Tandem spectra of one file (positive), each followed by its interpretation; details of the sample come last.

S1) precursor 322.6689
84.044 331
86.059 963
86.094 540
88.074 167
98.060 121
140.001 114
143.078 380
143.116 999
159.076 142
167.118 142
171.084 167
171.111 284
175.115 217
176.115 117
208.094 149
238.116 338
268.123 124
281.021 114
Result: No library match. No formula scored well. Fragments with one fitting formula: 86.059 C4H8NO+, 84.044 C4H6NO+. RT 37 s.

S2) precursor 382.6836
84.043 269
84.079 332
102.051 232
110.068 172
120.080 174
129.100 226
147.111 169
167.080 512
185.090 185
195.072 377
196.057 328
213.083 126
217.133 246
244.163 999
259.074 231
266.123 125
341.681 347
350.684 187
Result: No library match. No formula scored well. Fragments with one fitting formula: 120.080 C8H10N+. RT 133 s.

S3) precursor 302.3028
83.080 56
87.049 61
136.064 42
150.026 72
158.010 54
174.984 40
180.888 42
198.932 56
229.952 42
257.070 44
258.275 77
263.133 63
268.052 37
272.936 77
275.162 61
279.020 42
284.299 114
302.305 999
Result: Ion formula probably C18H40NO2+. A better scan would help confirm this. RT 235 s.

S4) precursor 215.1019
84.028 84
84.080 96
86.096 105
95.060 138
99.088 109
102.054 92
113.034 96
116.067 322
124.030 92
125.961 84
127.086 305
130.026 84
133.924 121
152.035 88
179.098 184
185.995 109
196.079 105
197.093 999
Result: Ion C9H15N2O4+, likely [M+H]+ of C9H14N2O4; structure open. RT 35 s.

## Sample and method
Study organism: Homo sapiens
MS platform: maXis
Extract: SPE, 100% methanol elution
Method: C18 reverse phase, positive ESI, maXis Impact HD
Setting: anaerobic
Strain: Bifidobacterium breve HPH0326
Medium: brain heart infusion broth
Material: culture supernatant
Dataset: HMP cultures full set
Keywords: bacteria, cultures, gut
MassIVE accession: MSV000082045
